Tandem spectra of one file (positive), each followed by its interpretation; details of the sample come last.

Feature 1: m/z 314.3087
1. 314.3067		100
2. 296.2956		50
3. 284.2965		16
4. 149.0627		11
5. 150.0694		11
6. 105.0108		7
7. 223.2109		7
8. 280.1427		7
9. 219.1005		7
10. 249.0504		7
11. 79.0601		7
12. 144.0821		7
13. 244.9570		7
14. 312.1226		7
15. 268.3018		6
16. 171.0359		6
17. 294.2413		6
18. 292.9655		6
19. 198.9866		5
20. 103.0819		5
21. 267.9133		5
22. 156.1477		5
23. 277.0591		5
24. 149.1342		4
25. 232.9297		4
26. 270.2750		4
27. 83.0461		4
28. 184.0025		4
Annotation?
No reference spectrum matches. Formula: undetermined. Mass differences fit CH2O to 284.2965, CH2O2 to 268.3018. RT = 6.0 min

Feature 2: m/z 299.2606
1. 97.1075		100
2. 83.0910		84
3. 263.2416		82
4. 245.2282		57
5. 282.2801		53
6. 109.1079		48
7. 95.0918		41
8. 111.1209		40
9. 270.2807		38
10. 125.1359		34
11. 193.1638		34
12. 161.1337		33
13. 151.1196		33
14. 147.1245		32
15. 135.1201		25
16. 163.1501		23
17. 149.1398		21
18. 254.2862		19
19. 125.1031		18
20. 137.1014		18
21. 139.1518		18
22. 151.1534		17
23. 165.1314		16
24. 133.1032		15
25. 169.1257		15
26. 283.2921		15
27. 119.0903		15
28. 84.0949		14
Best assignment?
Ion formula probably C18H35O3+. This scan alone may not settle the call. Some main peaks are unassigned, so the spectrum may be mixed. RT = 5.9 min

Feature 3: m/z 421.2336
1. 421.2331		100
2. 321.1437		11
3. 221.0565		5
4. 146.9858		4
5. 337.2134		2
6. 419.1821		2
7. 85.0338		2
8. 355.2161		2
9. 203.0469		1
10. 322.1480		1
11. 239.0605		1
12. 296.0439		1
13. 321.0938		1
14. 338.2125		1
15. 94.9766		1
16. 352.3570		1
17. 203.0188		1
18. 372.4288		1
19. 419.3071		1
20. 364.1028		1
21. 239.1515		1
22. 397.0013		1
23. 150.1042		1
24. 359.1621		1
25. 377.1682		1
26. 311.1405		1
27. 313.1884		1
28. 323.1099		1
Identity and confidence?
Tentatively Tri(butoxyethyl)phosphate, CCCCOCCOP(=O)(OCCOCCCC)OCCOCCCC (C18H39O7P, [M+Na]+). RT = 5.9 min

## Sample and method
Organism: Homo sapiens
MS platform: impact
Run details: clinical group: healthy; method: C18 reverse phase, ESI positive, Maxis Impact HD; material: feces; extract: ethanol-water (9:1); time: day 18
Dataset: Malawi Legume Study
MassIVE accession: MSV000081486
